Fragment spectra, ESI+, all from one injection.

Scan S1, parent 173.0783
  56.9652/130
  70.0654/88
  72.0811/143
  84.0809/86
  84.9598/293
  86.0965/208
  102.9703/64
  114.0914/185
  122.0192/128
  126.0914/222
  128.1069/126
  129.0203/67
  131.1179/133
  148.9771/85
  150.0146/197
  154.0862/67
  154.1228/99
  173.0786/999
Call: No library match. Formula: undetermined. Low-mass fragments fit 70.0654 C4H8N+. Possible markers: 70.0654 (proline immonium). Retention 0.9 min.

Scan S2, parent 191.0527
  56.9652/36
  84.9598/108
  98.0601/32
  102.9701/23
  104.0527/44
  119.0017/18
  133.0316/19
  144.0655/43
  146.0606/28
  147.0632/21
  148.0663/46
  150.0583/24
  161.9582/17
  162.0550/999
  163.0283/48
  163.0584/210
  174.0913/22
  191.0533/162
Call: Likely Kynurenic acid, O=C(O)c1cc(=O)c2ccccc2[nH]1 (C10H7NO3, [M+H]+). What was isolated is the M+1 isotope of that ion. Retention 0.9 min.

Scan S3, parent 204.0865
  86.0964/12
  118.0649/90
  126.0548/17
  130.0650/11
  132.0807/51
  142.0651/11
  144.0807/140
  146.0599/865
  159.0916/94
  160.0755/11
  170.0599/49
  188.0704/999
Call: Composition C8H14NO5+; not identified further. This scan alone may not settle the call. Much of the strong signal is not assigned to this ion. Retention 0.9 min.

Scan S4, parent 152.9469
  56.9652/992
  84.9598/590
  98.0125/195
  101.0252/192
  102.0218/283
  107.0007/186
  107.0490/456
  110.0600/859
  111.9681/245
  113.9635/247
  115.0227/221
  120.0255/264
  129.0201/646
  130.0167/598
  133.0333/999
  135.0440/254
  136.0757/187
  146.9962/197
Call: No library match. Formula: undetermined. Retention 0.9 min.

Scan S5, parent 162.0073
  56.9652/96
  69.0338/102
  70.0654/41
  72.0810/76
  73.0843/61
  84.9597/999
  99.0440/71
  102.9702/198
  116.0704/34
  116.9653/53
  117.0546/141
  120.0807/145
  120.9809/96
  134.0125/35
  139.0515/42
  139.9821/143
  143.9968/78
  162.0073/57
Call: Likely metal adduct ion. Retention 0.9 min.

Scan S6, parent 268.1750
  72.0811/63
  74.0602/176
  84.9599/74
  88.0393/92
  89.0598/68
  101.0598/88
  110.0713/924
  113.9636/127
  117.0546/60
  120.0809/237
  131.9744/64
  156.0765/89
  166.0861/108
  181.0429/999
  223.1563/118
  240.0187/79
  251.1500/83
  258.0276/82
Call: Tentative composition C11H26NO6+. This spectrum alone may not be enough to confirm it. Retention 1.0 min.

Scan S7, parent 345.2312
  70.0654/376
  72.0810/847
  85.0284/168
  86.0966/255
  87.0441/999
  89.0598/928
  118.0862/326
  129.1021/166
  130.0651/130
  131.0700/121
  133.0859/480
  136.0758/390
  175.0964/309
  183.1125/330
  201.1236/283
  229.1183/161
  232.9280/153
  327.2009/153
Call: Tentative composition C14H34NO8+. What was isolated is the M+1 isotope of that ion. Retention 1.0 min.

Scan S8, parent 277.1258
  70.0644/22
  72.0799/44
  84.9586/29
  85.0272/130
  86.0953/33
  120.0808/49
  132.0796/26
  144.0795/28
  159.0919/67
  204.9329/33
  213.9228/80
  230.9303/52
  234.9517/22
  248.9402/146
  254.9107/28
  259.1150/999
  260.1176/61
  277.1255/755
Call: Tentative composition C10H22NaO7+. This ion alone may not settle the call. Retention 1.0 min.
Annotated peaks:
- 259.1150 C10H20NaO6+ (loss of H2O)
- 277.1255 C10H22NaO7+ precursor

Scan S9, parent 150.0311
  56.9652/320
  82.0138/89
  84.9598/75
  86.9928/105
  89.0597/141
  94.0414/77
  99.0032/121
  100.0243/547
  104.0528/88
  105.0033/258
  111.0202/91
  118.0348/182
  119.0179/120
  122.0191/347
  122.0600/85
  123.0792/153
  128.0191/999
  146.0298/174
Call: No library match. Formula: undetermined. Low-mass fragments fit 89.0597 C4H9O2+. Retention 1.0 min.

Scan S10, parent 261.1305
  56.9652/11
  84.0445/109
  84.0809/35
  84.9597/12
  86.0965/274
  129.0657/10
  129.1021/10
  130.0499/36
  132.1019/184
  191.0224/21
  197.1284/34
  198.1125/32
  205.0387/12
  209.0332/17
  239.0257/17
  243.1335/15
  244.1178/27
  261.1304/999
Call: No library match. Formula: undetermined. Low-mass fragments fit 132.1019 C6H14NO2+, 86.0965 C5H12N+, 84.0809 C5H10N+, 84.0445 C4H6NO+. Possible markers: 86.0965 (leucine or isoleucine immonium), 84.0445 (glutamate or glutamine fragment). Retention 1.0 min.

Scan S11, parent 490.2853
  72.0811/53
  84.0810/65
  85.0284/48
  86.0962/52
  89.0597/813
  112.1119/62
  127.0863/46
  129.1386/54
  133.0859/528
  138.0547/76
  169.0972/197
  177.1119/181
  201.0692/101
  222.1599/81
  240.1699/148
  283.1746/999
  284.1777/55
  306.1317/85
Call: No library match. Formula: undetermined. Low-mass fragments fit 169.0972 C8H13N2O2+, 129.1386 C7H17N2+, 112.1119 C7H14N+, 89.0597 C4H9O2+, 86.0962 C5H12N+, 84.0810 C5H10N+, 72.0811 C4H10N+. Possible markers: 89.0597 (polyethylene glycol unit). Retention 1.0 min.

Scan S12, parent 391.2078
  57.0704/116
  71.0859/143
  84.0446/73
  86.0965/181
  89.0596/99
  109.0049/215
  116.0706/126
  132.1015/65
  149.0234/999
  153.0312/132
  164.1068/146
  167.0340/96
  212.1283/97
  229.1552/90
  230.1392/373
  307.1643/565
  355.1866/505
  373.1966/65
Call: C17H31N2O8+; most likely C17H30N2O8 as [M+H]+. No structure assigned. This scan alone may not settle the call. Retention 1.0 min.
Ranked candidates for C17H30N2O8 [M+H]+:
- CC(C)CC(NCC(=O)C(O)C(O)C(O)CO)C(=O)N1CCCC1C(=O)O (in silico) 0.13
- other 0.87
Annotated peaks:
- 57.0704 C4H9+
- 71.0859 C5H11+
- 84.0446 C4H6NO+
- 86.0965 C5H12N+
- 89.0596 C4H9O2+
- 116.0706 C5H10NO2+
- 132.1015 C6H14NO2+
- 149.0234 C8H5O3+
- 164.1068 C10H14NO+
- 167.0340 C8H7O4+
- 212.1283 C11H18NO3+ (loss of C6H13NO5)
- 229.1552 C11H21N2O3+ (loss of C6H10O5)
- 230.1392 C11H20NO4+ (loss of C6H11NO4)
- 307.1643 C16H23N2O4+ (loss of CH8O4)
- 355.1866 C17H27N2O6+ (loss of 2 H2O)
- 373.1966 C17H29N2O7+ (loss of H2O)

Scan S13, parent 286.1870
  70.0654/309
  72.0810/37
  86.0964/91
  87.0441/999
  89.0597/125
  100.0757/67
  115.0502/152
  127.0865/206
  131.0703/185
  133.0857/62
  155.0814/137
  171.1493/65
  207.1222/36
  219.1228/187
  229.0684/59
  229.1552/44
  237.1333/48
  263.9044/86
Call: Tentative composition C12H24N5O3+. This ion alone may not settle the call. Retention 1.0 min.
Annotated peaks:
- 70.0654 C4H8N+
- 86.0964 C5H12N+
- 87.0441 C4H7O2+ (loss of C8H17N5O)
- 100.0757 C5H10NO+ (loss of C7H14N4O2)
- 115.0502 C4H7N2O2+ (loss of C8H17N3O)
- 127.0865 C6H11N2O+ (loss of C6H13N3O2)
- 131.0703 C6H11O3+ (loss of C6H13N5)
- 155.0814 C7H11N2O2+ (loss of C5H13N3O)
- 171.1493 C9H19N2O+ (loss of C3H5N3O2)
- 229.1552 C11H21N2O3+ (loss of CH3N3)

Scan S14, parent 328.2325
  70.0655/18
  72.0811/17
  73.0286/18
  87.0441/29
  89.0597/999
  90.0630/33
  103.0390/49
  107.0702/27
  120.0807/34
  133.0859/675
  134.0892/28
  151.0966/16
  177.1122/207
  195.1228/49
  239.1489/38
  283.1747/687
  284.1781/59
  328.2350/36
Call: C14H34NO7+; most likely C14H30O7 as [M+NH4]+. No structure assigned. Likely class: Organooxygen compounds. Retention 1.1 min.
Ranked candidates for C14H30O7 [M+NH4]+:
- CCOCCOCCOCCOCCOCCOCCO 0.55
- other 0.45
Annotated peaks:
- 89.0597 C4H9O2+
- 103.0390 C4H7O3+
- 177.1122 C8H17O4+ (loss of C6H17NO3)
- 195.1228 C8H19O5+ (loss of C6H15NO2)
- 283.1747 C12H27O7+ (loss of C2H7N)
- 328.2350 C14H34NO7+ precursor

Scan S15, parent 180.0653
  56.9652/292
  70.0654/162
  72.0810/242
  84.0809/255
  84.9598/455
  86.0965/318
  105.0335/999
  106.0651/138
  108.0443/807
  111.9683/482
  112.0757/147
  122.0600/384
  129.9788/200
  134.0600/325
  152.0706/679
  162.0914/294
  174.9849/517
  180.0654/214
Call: Tentative composition C9H10NO3+. Retention 1.1 min.

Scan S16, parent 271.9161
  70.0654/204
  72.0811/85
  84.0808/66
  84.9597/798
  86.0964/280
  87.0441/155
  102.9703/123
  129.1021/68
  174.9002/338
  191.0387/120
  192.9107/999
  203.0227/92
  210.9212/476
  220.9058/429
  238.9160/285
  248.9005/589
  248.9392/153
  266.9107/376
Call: Likely inorganic or metal-containing ion. Retention 1.1 min.

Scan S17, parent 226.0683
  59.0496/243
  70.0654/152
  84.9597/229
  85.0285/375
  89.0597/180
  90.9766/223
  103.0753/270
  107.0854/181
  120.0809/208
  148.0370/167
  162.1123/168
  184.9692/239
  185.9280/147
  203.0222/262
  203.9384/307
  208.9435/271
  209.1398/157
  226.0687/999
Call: Composition C8H13NNaO5+; not identified further. This ion alone may not settle the call. Retention 1.1 min.

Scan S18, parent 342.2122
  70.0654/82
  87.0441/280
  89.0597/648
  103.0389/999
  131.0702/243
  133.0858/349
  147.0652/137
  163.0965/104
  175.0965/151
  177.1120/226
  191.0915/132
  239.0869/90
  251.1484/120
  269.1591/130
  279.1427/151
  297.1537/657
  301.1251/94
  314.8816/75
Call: [M+NH4]+ of C14H28O8; a weak lead is CCOC(=O)COCCOCCOCCOCCOCCO or something close to it. Retention 1.1 min.
Ranked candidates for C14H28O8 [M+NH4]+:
- CCOC(=O)COCCOCCOCCOCCOCCO 0.42
- other 0.58
Annotated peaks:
- 87.0441 C4H7O2+
- 89.0597 C4H9O2+
- 103.0389 C4H7O3+
- 131.0702 C6H11O3+
- 147.0652 C6H11O4+ (loss of C8H21NO4)
- 163.0965 C7H15O4+ (loss of C7H17NO4)
- 175.0965 C8H15O4+ (loss of C6H17NO4)
- 177.1120 C8H17O4+ (loss of C6H15NO4)
- 251.1484 C11H23O6+ (loss of C3H9NO2)
- 269.1591 C11H25O7+ (loss of C3H7NO)
- 279.1427 C12H23O7+ (loss of C2H9NO)
- 297.1537 C12H25O8+ (loss of C2H7N)

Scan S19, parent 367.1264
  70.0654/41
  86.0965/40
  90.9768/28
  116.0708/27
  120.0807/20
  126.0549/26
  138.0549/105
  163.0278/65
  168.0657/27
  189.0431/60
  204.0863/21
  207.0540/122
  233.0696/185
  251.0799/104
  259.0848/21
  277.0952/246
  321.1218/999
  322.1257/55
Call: Tentative composition C18H20N2NaO5+. This ion alone may not settle the call. Retention 1.1 min.
Annotated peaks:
- 70.0654 C4H8N+
- 138.0549 C7H8NO2+
- 189.0431 C11H6N2Na+ (loss of C7H14O5)
- 233.0696 C13H10N2NaO+ (loss of C5H10O4)
- 251.0799 C13H12N2NaO2+ (loss of C5H8O3)
- 277.0952 C15H14N2NaO2+ (loss of C3H6O3)
- 321.1218 C17H18N2NaO3+ (loss of CH2O2)

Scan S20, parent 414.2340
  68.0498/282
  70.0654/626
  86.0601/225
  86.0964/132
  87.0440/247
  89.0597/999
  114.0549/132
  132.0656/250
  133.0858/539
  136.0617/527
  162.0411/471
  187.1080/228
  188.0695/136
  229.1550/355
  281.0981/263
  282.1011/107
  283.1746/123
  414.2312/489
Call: Tentative composition C17H36NO10+. Retention 1.1 min.
Annotated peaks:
- 68.0498 C4H6N+
- 70.0654 C4H8N+
- 86.0601 C4H8NO+
- 86.0964 C5H12N+
- 87.0440 C4H7O2+
- 89.0597 C4H9O2+
- 114.0549 C5H8NO2+
- 132.0656 C5H10NO3+
- 283.1746 C12H27O7+ (loss of C5H9NO3)
- 414.2312 C17H36NO10+ precursor

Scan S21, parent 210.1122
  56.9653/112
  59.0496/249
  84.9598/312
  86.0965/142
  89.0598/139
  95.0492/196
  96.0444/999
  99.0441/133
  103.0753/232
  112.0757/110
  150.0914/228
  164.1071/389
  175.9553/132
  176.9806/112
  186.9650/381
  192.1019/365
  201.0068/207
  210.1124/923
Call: C11H16NO3+; most likely C11H15NO3 as [M+H]+. No structure assigned. Retention 1.1 min.
Ranked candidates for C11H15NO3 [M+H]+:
- C=C1OCC2C(=O)NC=CC2C1(O)CC 0.06
- 5-oxa-10-azatricyclo[8.3.0.02,6]tridecane-4,11-dione, O=C1CC2C(CCCN3C(=O)CCC23)O1 0.05
- other 0.89
Annotated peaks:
- 59.0496 C3H7O+ (loss of C8H9NO2)
- 86.0965 C5H12N+ (loss of C6H4O3)
- 95.0492 C6H7O+ (loss of C5H9NO2)
- 96.0444 C5H6NO+ (loss of C6H10O2)
- 99.0441 C5H7O2+ (loss of C6H9NO)
- 103.0753 C5H11O2+ (loss of C6H5NO)
- 112.0757 C6H10NO+ (loss of C5H6O2)
- 150.0914 C9H12NO+ (loss of C2H4O2)
- 164.1071 C10H14NO+ (loss of CH2O2)
- 192.1019 C11H14NO2+ (loss of H2O)
- 210.1124 C11H16NO3+ precursor

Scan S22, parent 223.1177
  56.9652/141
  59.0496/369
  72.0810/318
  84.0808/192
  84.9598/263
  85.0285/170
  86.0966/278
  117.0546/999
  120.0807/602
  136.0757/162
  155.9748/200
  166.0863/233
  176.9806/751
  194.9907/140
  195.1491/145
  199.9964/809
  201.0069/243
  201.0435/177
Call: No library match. Formula: undetermined. Low-mass fragments fit 136.0757 C8H10NO+, 120.0807 C8H10N+, 117.0546 C5H9O3+, 86.0966 C5H12N+, 84.0808 C5H10N+, 72.0810 C4H10N+, 59.0496 C3H7O+. Possible markers: 136.0757 (tyrosine immonium), 120.0807 (phenylalanine immonium), 86.0966 (leucine or isoleucine immonium). Retention 1.1 min.

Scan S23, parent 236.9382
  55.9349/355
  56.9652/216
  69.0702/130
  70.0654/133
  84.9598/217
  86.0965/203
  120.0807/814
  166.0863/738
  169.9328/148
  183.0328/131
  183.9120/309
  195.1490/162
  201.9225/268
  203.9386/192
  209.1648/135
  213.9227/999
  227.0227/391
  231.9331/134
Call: Probably not a sample metabolite as such: iron adduct ion, FeC4H7NO5S+. Retention 1.1 min.

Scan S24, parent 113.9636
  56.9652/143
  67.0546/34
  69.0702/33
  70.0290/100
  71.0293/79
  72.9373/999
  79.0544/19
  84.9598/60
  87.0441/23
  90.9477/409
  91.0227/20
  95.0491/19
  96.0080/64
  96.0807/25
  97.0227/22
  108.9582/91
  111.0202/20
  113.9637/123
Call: Probably not a sample metabolite as such: iron adduct ion, FeC2H4NO+. Retention 1.2 min.

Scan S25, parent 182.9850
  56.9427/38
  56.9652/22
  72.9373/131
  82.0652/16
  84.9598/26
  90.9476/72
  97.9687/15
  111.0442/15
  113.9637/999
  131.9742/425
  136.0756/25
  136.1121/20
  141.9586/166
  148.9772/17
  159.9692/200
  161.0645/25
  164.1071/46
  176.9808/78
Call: Likely inorganic or metal-containing ion. Retention 1.2 min.

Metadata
Organism: Homo sapiens
MS platform: Q Exactive
Study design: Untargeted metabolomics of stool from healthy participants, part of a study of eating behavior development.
Sample: clinical group: healthy; extract: ethanol-water (9:1); material: stool; method: C18 RP-UHPLC, Q Exactive, positive mode
Project: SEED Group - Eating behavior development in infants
